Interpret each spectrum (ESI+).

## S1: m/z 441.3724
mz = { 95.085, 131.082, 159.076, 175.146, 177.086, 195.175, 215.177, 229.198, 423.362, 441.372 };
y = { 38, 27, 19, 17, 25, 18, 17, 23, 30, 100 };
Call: The ion is C30H49O2+. Retention time: 8.4 min.

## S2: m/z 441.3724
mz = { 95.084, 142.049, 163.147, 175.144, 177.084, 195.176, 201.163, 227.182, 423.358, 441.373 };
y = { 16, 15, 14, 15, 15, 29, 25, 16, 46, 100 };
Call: Fragments with one fitting formula: 163.147 C12H19+, 142.049 C6H8NO3+. Retention time: 8.4 min.

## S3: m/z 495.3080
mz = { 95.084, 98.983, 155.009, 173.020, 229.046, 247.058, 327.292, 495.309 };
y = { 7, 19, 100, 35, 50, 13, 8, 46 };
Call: Probably LPG O-18:2, C24H47O8P, as [M+H]+. (p = 0.74). Retention time: 8.5 min.
Assigned peaks: 155.009 = C3H8O5P+ | 173.020 = C3H10O6P+ | 229.046 = C6H14O7P+ | 495.309 = C24H48O8P+ (precursor)

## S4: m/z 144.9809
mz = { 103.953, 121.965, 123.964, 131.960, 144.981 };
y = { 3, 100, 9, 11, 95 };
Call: Likely inorganic or metal-containing ion. (p = 0.80). Retention time: 8.4 min.

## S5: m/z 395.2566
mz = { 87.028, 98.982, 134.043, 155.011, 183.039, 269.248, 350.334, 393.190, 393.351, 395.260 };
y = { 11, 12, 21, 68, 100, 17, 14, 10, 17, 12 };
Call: No confident match or formula. Retention time: 8.4 min.

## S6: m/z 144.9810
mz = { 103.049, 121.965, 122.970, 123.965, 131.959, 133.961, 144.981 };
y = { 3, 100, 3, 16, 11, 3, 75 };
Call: Likely inorganic or metal-containing ion. (p = 0.80). Retention time: 8.5 min.

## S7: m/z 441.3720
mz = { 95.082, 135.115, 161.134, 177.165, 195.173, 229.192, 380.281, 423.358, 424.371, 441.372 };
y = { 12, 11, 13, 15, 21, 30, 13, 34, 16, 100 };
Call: C30H49O2+; most likely C30H48O2 as [M+H]+. No structure assigned. Retention time: 8.5 min.

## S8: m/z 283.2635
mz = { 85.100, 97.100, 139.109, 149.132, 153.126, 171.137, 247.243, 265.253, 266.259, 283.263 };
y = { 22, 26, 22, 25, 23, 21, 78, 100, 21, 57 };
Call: Losses from the precursor: H2O to 265.253. Fragments with one fitting formula: 171.137 C10H19O2+. Retention time: 8.5 min.

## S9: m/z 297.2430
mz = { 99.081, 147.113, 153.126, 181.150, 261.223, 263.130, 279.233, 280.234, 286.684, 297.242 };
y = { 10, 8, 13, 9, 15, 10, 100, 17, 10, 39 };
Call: C18H33O3+; most likely C18H32O3 as [M+H]+. No structure assigned. Retention time: 8.4 min.

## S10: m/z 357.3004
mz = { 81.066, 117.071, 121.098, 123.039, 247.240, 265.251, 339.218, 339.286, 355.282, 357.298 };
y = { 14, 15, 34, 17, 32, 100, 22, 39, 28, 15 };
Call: C21H41O4+; most likely C21H40O4 as [M+H]+. No structure assigned. Some main peaks are unassigned, so the spectrum may be mixed. Retention time: 8.5 min.

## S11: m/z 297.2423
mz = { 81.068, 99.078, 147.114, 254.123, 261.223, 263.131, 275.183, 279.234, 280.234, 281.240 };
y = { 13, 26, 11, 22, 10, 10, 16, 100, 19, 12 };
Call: The ion is C18H33O3+. Retention time: 8.3 min.

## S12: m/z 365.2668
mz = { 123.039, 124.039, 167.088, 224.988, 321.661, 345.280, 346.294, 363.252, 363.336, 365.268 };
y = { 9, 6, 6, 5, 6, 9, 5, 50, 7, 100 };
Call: Fragments with one fitting formula: 124.039 C6H6NO2+. Retention time: 8.5 min.

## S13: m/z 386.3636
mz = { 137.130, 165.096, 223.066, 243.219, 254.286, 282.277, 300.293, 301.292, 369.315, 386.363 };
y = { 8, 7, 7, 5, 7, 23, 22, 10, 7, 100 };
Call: Tentative composition C23H48NO3+. Retention time: 8.4 min.

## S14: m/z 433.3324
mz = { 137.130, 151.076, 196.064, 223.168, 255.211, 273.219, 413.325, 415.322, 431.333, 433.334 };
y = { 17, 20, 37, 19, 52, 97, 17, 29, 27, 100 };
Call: Losses from the precursor: HF to 413.325. Retention time: 8.4 min.

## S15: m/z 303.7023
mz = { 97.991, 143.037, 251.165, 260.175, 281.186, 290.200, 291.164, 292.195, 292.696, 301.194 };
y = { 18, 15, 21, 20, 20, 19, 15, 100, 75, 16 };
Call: Not annotated. Retention time: 8.5 min.

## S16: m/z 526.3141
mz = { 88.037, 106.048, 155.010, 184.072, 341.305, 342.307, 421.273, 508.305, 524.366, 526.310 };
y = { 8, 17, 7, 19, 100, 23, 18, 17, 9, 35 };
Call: The ion is C24H49NO9P+. Retention time: 8.4 min.

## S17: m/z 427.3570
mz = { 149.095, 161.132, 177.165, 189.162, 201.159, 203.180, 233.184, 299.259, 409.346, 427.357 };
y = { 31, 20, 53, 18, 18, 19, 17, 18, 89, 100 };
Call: The ion is C29H47O2+. Retention time: 8.5 min.

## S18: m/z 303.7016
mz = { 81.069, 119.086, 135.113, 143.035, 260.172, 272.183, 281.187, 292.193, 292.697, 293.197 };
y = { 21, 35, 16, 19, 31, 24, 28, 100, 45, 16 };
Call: Fragments with one fitting formula: 81.069 C6H9+. Retention time: 8.5 min.

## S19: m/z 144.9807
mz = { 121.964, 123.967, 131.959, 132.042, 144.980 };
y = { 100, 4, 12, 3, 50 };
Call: Likely inorganic or metal-containing ion. (p = 0.80). Retention time: 8.4 min.

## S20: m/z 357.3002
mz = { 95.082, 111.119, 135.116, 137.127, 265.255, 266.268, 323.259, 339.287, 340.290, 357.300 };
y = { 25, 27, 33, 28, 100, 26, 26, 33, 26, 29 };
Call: The ion is C21H41O4+. Some main peaks are unassigned, so the spectrum may be mixed. Retention time: 8.5 min.

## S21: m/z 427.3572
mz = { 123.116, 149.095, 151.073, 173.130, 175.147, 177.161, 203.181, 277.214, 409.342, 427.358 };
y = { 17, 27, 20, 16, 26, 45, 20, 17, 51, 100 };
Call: Fragments with one fitting formula: 123.116 C9H15+. Retention time: 8.5 min.

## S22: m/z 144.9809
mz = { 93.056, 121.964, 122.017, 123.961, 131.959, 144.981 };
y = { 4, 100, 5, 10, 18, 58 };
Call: Likely inorganic or metal-containing ion. (p = 0.80). Retention time: 8.5 min.

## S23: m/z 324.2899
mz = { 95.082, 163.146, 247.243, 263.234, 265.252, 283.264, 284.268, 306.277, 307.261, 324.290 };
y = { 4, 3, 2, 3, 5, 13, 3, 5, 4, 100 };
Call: Losses from the precursor: NH3 to 307.261, H2O to 306.277. Retention time: 8.6 min.

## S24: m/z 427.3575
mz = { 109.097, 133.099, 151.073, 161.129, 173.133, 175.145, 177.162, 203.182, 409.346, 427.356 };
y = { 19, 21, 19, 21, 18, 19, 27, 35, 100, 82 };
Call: The ion is C29H47O2+. Retention time: 8.5 min.

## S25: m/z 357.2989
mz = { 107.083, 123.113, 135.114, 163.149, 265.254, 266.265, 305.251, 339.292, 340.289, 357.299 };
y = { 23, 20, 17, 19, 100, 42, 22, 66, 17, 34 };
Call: Tentative composition C21H41O4+. Retention time: 8.5 min.

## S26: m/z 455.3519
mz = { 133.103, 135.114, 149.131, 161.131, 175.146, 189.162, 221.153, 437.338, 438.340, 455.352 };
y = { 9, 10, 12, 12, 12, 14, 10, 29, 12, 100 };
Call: Losses from the precursor: H2O to 437.338. Fragments with one fitting formula: 161.131 C12H17+. Retention time: 8.4 min.

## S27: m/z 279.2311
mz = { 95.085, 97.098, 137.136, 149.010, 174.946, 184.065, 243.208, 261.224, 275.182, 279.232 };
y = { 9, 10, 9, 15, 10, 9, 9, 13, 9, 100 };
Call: Tentative composition C18H31O2+. Retention time: 8.4 min.

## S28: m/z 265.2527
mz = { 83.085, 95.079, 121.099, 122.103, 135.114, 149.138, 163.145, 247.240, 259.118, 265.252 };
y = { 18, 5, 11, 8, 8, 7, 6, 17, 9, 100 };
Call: The ion is C18H33O+. Possibly formed in the source. Retention time: 8.6 min.

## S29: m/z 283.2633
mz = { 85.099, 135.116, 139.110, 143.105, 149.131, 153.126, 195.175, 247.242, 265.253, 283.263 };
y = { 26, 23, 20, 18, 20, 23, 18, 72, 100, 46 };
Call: The ion is C18H35O2+. A better scan would help confirm this. Retention time: 8.5 min.

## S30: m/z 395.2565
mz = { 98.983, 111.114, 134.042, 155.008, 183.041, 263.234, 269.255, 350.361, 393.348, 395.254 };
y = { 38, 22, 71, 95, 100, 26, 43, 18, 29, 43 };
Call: No confident match or formula. Retention time: 8.4 min.

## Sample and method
Organism: Mus musculus
Mass spectrometer: maXis
Study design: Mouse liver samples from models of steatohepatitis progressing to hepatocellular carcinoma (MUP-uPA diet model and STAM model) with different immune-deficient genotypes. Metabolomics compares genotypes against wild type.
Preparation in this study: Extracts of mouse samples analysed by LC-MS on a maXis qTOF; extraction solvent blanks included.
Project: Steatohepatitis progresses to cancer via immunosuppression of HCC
